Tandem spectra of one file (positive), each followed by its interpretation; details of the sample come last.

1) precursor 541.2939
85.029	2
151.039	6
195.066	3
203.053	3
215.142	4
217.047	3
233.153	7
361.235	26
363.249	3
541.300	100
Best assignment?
Low-mass fragments fit 85.029 C4H5O2+. Formula: undetermined. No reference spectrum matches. It comes off at 3.6 min.

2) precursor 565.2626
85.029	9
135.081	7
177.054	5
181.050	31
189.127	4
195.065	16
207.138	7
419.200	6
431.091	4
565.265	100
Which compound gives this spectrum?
Low-mass fragments fit 135.081 C9H11O+, 85.029 C4H5O2+. Formula: undetermined. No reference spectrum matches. It comes off at 3.6 min.

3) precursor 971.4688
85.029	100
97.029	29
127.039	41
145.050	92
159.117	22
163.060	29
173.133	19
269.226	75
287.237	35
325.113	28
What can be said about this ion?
Likely formula C44H74O23 ([M+H]+, ion C44H75O23+). Estimated probability 0.81. It comes off at 3.5 min.
Fragment ions: 85.029 = C4H5O2+; 97.029 = C5H5O2+; 127.039 = C6H7O3+; 145.050 = C6H9O4+; 159.117 = C12H15+; 163.060 = C6H11O5+; 173.133 = C13H17+; 269.226 = C20H29+; 287.237 = C20H31O+; 325.113 = C12H21O10+

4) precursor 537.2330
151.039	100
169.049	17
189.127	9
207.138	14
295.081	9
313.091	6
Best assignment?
Likely formula C27H36O11 ([M+H]+, ion C27H37O11+). Estimated probability 0.73. It comes off at 3.6 min.
Fragment ions: 151.039 = C8H7O3+; 169.049 = C8H9O4+; 189.127 = C13H17O+; 207.138 = C13H19O2+; 295.081 = C14H15O7+; 313.091 = C14H17O8+

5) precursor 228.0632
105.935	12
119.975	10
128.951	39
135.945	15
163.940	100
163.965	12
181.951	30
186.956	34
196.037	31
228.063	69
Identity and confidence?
Precursor loses CH4O to 196.037. Formula: undetermined. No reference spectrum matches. It comes off at 3.6 min.

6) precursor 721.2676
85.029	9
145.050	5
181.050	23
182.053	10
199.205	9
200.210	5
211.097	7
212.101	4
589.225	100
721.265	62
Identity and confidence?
Precursor loses C5H8O4 to 589.225. Low-mass fragments fit 85.029 C4H5O2+. Formula: undetermined. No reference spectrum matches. It comes off at 3.6 min.

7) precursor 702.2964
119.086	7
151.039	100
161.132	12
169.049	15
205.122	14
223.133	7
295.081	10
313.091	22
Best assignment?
Best ion formula, uncertain: C32H48NO16+. This ion alone may not settle the call. Estimated probability 0.73. It comes off at 3.5 min.
Fragment ions: 119.086 = C9H11+; 151.039 = C8H7O3+; 161.132 = C12H17+; 169.049 = C8H9O4+; 205.122 = C13H17O2+; 223.133 = C13H19O3+; 313.091 = C14H17O8+

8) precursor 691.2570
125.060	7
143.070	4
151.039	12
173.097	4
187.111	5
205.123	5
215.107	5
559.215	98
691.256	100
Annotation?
Best ion formula, uncertain: C32H44NaO15+. Estimated probability 0.77. It comes off at 3.6 min.
Fragment ions: 125.060 = C7H9O2+; 143.070 = C7H11O3+; 151.039 = C8H7O3+; 173.097 = C12H13O+; 187.111 = C13H15O+; 205.123 = C13H17O2+; 215.107 = C14H15O2+; 559.215 = C27H36NaO11+; 691.256 = precursor

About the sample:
Source: Stachytarpheta cayennensis
Mass spectrometer: Q Exactive
Latitude and longitude as deposited: 21.64 N, 158.06 W
Method: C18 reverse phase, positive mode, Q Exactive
Material: plant
Extract: methanol-water (4:1)
Study: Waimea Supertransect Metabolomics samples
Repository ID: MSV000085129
